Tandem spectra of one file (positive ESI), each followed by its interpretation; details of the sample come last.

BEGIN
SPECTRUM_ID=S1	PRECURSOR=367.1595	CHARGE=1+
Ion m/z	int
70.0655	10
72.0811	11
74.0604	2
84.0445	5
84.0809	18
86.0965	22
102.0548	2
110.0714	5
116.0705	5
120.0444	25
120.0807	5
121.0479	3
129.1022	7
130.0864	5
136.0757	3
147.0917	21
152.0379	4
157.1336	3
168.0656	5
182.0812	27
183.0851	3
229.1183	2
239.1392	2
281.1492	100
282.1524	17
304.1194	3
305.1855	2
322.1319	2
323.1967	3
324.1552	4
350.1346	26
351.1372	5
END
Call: Ion formula probably C16H23N4O6+. A better scan would help confirm this. Estimated probability 0.66. tR 1.8 min.
Peaks:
m/z 350.1346 C16H20N3O6+ (NH3 lost)
m/z 281.1492 C14H21N2O4+ (C2H2N2O2 lost)
m/z 182.0812 C9H12NO3+
m/z 168.0656 C8H10NO3+
m/z 147.0917 C9H11N2+
m/z 130.0864 C6H12NO2+
m/z 129.1022 C6H13N2O+
m/z 120.0807 C8H10N+
m/z 120.0444 C7H6NO+
m/z 116.0705 C5H10NO2+
m/z 110.0714 C5H8N3+
m/z 86.0965 C5H12N+
m/z 84.0809 C5H10N+
m/z 84.0445 C4H6NO+
m/z 72.0811 C4H10N+
m/z 70.0655 C4H8N+

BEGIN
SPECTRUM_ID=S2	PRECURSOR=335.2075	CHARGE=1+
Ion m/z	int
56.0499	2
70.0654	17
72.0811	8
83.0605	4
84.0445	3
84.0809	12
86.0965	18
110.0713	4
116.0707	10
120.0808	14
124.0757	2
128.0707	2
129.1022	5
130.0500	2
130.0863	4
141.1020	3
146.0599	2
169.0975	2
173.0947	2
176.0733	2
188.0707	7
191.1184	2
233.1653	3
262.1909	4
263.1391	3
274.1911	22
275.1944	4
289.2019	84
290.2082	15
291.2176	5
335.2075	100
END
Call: Ion formula probably C17H27N4O3+. A better scan would help confirm this. Estimated probability 0.80. tR 1.9 min.
Peaks:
m/z 335.2075 C17H27N4O3+ (precursor)
m/z 291.2176 C16H27N4O+ (CO2 lost)
m/z 289.2019 C16H25N4O+ (CH2O2 lost)
m/z 274.1911 C16H24N3O+ (CH3NO2 lost)
m/z 262.1909 C15H24N3O+ (C2H3NO2 lost)
m/z 188.0707 C11H10NO2+
m/z 130.0863 C6H12NO2+
m/z 129.1022 C6H13N2O+
m/z 120.0808 C8H10N+
m/z 116.0707 C5H10NO2+
m/z 110.0713 C5H8N3+
m/z 86.0965 C5H12N+
m/z 84.0809 C5H10N+
m/z 83.0605 C4H7N2+
m/z 72.0811 C4H10N+
m/z 70.0654 C4H8N+

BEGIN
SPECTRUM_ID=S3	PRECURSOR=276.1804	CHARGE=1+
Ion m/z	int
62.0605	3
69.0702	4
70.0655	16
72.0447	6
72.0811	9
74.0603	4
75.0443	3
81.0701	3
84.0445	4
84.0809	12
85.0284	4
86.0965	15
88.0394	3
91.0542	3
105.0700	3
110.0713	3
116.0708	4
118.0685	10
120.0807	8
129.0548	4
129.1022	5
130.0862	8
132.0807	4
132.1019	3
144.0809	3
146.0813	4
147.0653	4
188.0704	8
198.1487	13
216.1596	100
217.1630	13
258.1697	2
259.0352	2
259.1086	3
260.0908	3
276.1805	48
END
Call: Ion C13H26NO5+, likely [M+H]+ of C13H25NO5; structure open. Estimated probability 0.84. tR 1.8 min.
Peaks:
m/z 276.1805 C13H26NO5+ (precursor)
m/z 216.1596 C11H22NO3+ (C2H4O2 lost)
m/z 198.1487 C11H20NO2+ (C2H6O3 lost)
m/z 130.0862 C6H12NO2+
m/z 120.0807 C8H10N+
m/z 116.0708 C5H10NO2+
m/z 86.0965 C5H12N+
m/z 84.0809 C5H10N+
m/z 84.0445 C4H6NO+
m/z 74.0603 C3H8NO+
m/z 72.0811 C4H10N+
m/z 72.0447 C3H6NO+
m/z 70.0655 C4H8N+

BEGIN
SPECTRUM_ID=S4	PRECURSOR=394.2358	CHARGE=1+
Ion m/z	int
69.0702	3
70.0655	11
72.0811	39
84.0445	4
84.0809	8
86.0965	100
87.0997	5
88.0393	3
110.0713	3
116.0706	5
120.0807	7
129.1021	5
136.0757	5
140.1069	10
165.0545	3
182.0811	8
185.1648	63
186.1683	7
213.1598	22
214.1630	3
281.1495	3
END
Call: Ion C20H32N3O5+, likely [M+H]+ of C20H31N3O5; structure open. Class: Polypeptides. Estimated probability 0.99. tR 1.9 min.
Ranked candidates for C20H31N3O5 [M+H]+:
Ile-Val-Tyr, CCC(C)C(N)C(=O)NC(C(=O)NC(Cc1ccc(O)cc1)C(=O)O)C(C)C: 0.06
Val-Ile-Tyr, CCC(C)C(NC(=O)C(N)C(C)C)C(=O)NC(Cc1ccc(O)cc1)C(=O)O: 0.05
none of these: 0.89
Peaks:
m/z 213.1598 C11H21N2O2+
m/z 185.1648 C10H21N2O+
m/z 182.0811 C9H12NO3+
m/z 140.1069 C8H14NO+
m/z 136.0757 C8H10NO+
m/z 129.1021 C6H13N2O+
m/z 120.0807 C8H10N+
m/z 116.0706 C5H10NO2+
m/z 86.0965 C5H12N+
m/z 84.0809 C5H10N+
m/z 84.0445 C4H6NO+
m/z 72.0811 C4H10N+
m/z 70.0655 C4H8N+

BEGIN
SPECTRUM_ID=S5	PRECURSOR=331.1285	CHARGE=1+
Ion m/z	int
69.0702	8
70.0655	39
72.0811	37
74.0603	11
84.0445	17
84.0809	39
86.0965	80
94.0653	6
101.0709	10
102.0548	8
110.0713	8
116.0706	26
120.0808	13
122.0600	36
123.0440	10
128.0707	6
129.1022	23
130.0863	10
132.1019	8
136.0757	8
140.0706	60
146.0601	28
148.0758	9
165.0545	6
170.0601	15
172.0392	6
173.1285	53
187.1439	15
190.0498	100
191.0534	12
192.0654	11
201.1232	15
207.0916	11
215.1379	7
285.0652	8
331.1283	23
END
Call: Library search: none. Tentative formulas, best first: C17H19N2O5+ 0.79. If right, neutral C17H18N2O5, [M+H]+. If C17H19N2O5+: fragments: 207.0916 C14H11N2+, 192.0654 C10H10NO3+, 190.0498 C10H8NO3+, 172.0392 C10H6NO2+, 170.0601 C11H8NO+, 165.0545 C9H9O3+, 148.0758 C9H10NO+, 146.0601 C9H8NO+, 140.0706 C7H10NO2+, 136.0757 C8H10NO+, 130.0863 C6H12NO2+, 129.1022 C6H13N2O+, 128.0707 C6H10NO2+, 123.0440 C7H7O2+, 122.0600 C7H8NO+, 120.0808 C8H10N+, 116.0706 C5H10NO2+, 102.0548 C4H8NO2+, 101.0709 C4H9N2O+, 94.0653 C6H8N+, 86.0965 C5H12N+, 84.0809 C5H10N+, 84.0445 C4H6NO+, 74.0603 C3H8NO+, 72.0811 C4H10N+, 70.0655 C4H8N+, 69.0702 C5H9+. tR 1.8 min.

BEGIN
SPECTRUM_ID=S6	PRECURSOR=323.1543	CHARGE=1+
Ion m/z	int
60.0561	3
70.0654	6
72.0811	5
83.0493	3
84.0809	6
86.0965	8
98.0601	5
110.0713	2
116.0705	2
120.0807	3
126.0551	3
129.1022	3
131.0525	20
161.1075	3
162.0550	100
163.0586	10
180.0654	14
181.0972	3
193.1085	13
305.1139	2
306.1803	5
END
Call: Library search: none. No confident formula. Low-mass fragments fit 86.0965 C5H12N+, 84.0809 C5H10N+, 70.0654 C4H8N+. tR 1.9 min.

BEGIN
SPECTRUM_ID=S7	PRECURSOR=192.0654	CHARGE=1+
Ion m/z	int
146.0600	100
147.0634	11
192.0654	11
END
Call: Tentatively 5-hydroxyindole-3-acetic acid, O=C(O)Cc1c[nH]c2ccc(O)cc12 (C10H9NO3, [M+H]+). Estimated probability 0.52. tR 1.9 min.
Ranked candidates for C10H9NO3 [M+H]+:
5-hydroxyindole-3-acetic acid, O=C(O)Cc1c[nH]c2ccc(O)cc12: 0.52
(2-oxo-2,3-dihydro-1H-indol-3-yl)acetic acid, O=C(O)CC1C(O)=Nc2ccccc21: 0.04
none of these: 0.44
Peaks:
m/z 192.0654 C10H10NO3+ (precursor)
m/z 146.0600 C9H8NO+ (CH2O2 lost)

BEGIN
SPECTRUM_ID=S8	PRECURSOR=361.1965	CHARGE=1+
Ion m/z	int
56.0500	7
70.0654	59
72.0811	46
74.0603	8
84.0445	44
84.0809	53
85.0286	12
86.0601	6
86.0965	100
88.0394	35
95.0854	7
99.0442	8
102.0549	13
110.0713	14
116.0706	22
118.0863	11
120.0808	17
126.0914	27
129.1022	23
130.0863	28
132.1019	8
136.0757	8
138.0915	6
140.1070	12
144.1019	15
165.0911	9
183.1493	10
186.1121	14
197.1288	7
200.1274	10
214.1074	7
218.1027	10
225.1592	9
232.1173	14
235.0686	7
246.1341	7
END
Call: Ion formula probably C16H29N2O7+. A better scan would help confirm this. Estimated probability 0.72. tR 1.8 min.
Peaks:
m/z 246.1341 C11H20NO5+
m/z 232.1173 C10H18NO5+
m/z 225.1592 C12H21N2O2+
m/z 218.1027 C9H16NO5+
m/z 214.1074 C10H16NO4+
m/z 200.1274 C10H18NO3+
m/z 197.1288 C10H17N2O2+
m/z 186.1121 C9H16NO3+
m/z 183.1493 C10H19N2O+
m/z 165.0911 C10H13O2+
m/z 144.1019 C7H14NO2+
m/z 140.1070 C8H14NO+
m/z 138.0915 C8H12NO+
m/z 136.0757 C8H10NO+
m/z 132.1019 C6H14NO2+
m/z 130.0863 C6H12NO2+
m/z 129.1022 C6H13N2O+
m/z 126.0914 C7H12NO+
m/z 120.0808 C8H10N+
m/z 118.0863 C5H12NO2+
m/z 116.0706 C5H10NO2+
m/z 102.0549 C4H8NO2+
m/z 99.0442 C5H7O2+
m/z 95.0854 C7H11+
m/z 88.0394 C3H6NO2+
m/z 86.0965 C5H12N+
m/z 86.0601 C4H8NO+
m/z 85.0286 C4H5O2+
m/z 84.0809 C5H10N+
m/z 84.0445 C4H6NO+
m/z 74.0603 C3H8NO+
m/z 72.0811 C4H10N+
m/z 70.0654 C4H8N+
m/z 56.0500 C3H6N+

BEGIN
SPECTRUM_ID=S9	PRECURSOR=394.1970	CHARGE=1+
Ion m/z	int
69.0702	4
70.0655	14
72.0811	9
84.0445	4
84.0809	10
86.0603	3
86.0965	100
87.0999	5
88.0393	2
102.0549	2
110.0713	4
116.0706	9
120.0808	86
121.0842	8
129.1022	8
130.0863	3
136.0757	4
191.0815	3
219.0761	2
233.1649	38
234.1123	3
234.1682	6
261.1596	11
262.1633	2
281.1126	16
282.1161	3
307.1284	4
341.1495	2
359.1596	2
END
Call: Ion C19H28N3O6+, likely [M+H]+ of C19H27N3O6; structure open. Estimated probability 0.86. tR 1.8 min.
Ranked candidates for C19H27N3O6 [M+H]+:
Ile-Phe-Asp, CCC(C)C(N)C(=O)NC(Cc1ccccc1)C(=O)NC(CC(=O)O)C(=O)O: 0.24
Leu-Phe-Asp, CC(C)CC(N)C(=O)NC(Cc1ccccc1)C(=O)NC(CC(=O)O)C(=O)O: 0.05
none of these: 0.71
Peaks:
m/z 281.1126 C13H17N2O5+
m/z 261.1596 C15H21N2O2+
m/z 233.1649 C14H21N2O+
m/z 129.1022 C6H13N2O+
m/z 120.0808 C8H10N+
m/z 116.0706 C5H10NO2+
m/z 86.0965 C5H12N+
m/z 84.0809 C5H10N+
m/z 72.0811 C4H10N+
m/z 70.0655 C4H8N+

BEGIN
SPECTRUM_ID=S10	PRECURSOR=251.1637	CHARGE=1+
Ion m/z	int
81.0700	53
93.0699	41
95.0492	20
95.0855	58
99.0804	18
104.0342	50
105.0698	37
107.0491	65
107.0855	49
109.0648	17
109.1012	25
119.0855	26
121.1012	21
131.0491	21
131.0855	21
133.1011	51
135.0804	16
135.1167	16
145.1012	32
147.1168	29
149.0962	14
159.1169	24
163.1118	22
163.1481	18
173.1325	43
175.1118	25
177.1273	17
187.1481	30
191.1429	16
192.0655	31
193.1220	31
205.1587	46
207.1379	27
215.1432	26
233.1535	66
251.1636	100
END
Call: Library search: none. No confident formula. Losses from the precursor: H2O to 233.1535, 2 H2O to 215.1432, CH2O2 to 205.1587, CH2O2 + H2O to 187.1481. Low-mass fragments fit 173.1325 C13H17+, 163.1481 C12H19+, 159.1169 C12H15+, 145.1012 C11H13+, 135.1167 C10H15+, 131.0855 C10H11+, 119.0855 C9H11+, 109.1012 C8H13+, 107.0855 C8H11+, 105.0698 C8H9+, 95.0855 C7H11+, 93.0699 C7H9+, 81.0700 C6H9+. tR 1.9 min.

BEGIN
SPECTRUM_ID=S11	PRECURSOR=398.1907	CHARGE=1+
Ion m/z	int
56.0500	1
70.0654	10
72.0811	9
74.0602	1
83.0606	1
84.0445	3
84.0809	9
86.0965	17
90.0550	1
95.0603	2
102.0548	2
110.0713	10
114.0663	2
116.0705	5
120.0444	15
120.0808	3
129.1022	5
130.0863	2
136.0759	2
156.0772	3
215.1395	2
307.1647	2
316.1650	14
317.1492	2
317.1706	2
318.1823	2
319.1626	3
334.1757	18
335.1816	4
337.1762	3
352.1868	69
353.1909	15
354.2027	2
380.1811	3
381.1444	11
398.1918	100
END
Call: Ion formula probably C18H28N3O7+. A better scan would help confirm this. Estimated probability 0.69. tR 1.8 min.
Peaks:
m/z 398.1918 C18H28N3O7+ (precursor)
m/z 380.1811 C18H26N3O6+ (H2O lost)
m/z 352.1868 C17H26N3O5+ (CH2O2 lost)
m/z 334.1757 C17H24N3O4+ (CH2O2 + H2O lost)
m/z 316.1650 C17H22N3O3+ (CH6O4 lost)
m/z 129.1022 C6H13N2O+
m/z 120.0808 C8H10N+
m/z 120.0444 C7H6NO+
m/z 116.0705 C5H10NO2+
m/z 110.0713 C5H8N3+
m/z 86.0965 C5H12N+
m/z 84.0809 C5H10N+
m/z 84.0445 C4H6NO+
m/z 72.0811 C4H10N+
m/z 70.0654 C4H8N+

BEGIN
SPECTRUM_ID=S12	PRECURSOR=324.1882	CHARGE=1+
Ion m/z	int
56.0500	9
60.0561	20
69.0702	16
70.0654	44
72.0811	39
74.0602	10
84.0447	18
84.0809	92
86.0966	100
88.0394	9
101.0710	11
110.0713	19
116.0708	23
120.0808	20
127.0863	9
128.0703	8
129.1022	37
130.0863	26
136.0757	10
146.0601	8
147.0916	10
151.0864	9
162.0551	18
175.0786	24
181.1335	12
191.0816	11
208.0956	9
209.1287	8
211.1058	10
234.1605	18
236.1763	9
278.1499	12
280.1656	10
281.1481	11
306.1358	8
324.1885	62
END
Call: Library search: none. No confident formula. Low-mass fragments fit 120.0808 C8H10N+, 116.0708 C5H10NO2+, 101.0710 C4H9N2O+, 88.0394 C3H6NO2+, 86.0966 C5H12N+, 84.0809 C5H10N+, 84.0447 C4H6NO+, 74.0602 C3H8NO+, 72.0811 C4H10N+, 70.0654 C4H8N+, 69.0702 C5H9+, 56.0500 C3H6N+. tR 1.8 min.

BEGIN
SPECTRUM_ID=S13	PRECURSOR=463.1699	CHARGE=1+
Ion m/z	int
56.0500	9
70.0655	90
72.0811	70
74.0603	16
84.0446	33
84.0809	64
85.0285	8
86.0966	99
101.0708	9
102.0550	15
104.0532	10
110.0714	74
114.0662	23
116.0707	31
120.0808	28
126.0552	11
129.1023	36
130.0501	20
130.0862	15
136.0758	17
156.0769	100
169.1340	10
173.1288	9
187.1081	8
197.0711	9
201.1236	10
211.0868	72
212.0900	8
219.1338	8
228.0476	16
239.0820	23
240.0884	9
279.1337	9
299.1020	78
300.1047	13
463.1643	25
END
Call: Likely metal adduct ion. Estimated probability 0.65. tR 1.9 min.

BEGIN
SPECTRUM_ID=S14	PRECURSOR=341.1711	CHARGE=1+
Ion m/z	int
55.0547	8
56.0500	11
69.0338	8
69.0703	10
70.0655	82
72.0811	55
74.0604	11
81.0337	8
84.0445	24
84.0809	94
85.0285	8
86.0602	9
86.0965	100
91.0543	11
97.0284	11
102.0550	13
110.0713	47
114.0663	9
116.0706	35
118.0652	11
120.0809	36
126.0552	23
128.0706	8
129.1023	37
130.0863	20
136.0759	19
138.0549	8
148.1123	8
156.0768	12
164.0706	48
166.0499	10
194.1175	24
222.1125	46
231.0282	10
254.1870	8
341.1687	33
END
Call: Ion C16H25N2O6+, likely [M+H]+ of C16H24N2O6; structure open. Estimated probability 0.71. tR 1.8 min.
Ranked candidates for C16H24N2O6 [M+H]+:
Miridesap, O=C(O)C1CCCN1C(=O)CCCCC(=O)N1CCCC1C(=O)O: 0.11
none of these: 0.89
Peaks:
m/z 341.1687 C16H25N2O6+ (precursor)
m/z 222.1125 C12H16NO3+
m/z 194.1175 C11H16NO2+
m/z 166.0499 C8H8NO3+
m/z 164.0706 C9H10NO2+
m/z 148.1123 C10H14N+
m/z 138.0549 C7H8NO2+
m/z 136.0759 C8H10NO+
m/z 130.0863 C6H12NO2+
m/z 129.1023 C6H13N2O+
m/z 128.0706 C6H10NO2+
m/z 126.0552 C6H8NO2+
m/z 120.0809 C8H10N+
m/z 118.0652 C8H8N+
m/z 116.0706 C5H10NO2+
m/z 102.0550 C4H8NO2+
m/z 97.0284 C5H5O2+
m/z 91.0543 C7H7+
m/z 86.0965 C5H12N+
m/z 86.0602 C4H8NO+
m/z 85.0285 C4H5O2+
m/z 84.0809 C5H10N+
m/z 84.0445 C4H6NO+
m/z 81.0337 C5H5O+
m/z 74.0604 C3H8NO+
m/z 72.0811 C4H10N+
m/z 70.0655 C4H8N+
m/z 69.0703 C5H9+
m/z 69.0338 C4H5O+
m/z 56.0500 C3H6N+
m/z 55.0547 C4H7+

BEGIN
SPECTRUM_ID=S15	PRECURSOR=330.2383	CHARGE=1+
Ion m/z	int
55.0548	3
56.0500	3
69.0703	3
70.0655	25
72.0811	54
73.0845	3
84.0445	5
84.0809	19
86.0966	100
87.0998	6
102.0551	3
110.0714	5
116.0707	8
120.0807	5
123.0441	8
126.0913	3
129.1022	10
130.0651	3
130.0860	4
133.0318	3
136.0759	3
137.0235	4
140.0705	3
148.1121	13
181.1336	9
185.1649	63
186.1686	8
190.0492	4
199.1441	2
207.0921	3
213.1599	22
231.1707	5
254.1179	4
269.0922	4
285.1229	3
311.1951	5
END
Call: Ion C16H32N3O4+, likely [M+H]+ of C16H31N3O4; structure open. Estimated probability 0.97. tR 1.9 min.
Ranked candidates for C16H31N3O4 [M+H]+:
Leu-Val-Val, CC(C)CC(N)C(=O)NC(C(=O)NC(C(=O)O)C(C)C)C(C)C: 0.11
Ile-Val-Val, CCC(C)C(N)C(=O)NC(C(=O)NC(C(=O)O)C(C)C)C(C)C: 0.05
Val-Ile-Val, CCC(C)C(NC(=O)C(N)C(C)C)C(=O)NC(C(=O)O)C(C)C: 0.05
Val-Leu-Val, CC(C)CC(NC(=O)C(N)C(C)C)C(=O)NC(C(=O)O)C(C)C: 0.03
none of these: 0.76
Peaks:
m/z 231.1707 C11H23N2O3+ (C5H9NO lost)
m/z 213.1599 C11H21N2O2+
m/z 185.1649 C10H21N2O+
m/z 181.1336 C10H17N2O+
m/z 148.1121 C10H14N+
m/z 130.0860 C6H12NO2+
m/z 129.1022 C6H13N2O+
m/z 123.0441 C7H7O2+
m/z 120.0807 C8H10N+
m/z 116.0707 C5H10NO2+
m/z 110.0714 C5H8N3+
m/z 86.0966 C5H12N+
m/z 84.0809 C5H10N+
m/z 84.0445 C4H6NO+
m/z 72.0811 C4H10N+
m/z 70.0655 C4H8N+

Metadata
Sample origin: Mus musculus
Acquired on: Q Exactive
Study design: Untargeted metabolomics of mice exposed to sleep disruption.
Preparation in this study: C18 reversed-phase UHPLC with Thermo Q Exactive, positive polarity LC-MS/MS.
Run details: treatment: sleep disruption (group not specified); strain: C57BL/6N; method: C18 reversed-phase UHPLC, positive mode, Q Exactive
Data set: ONR MouseStudy
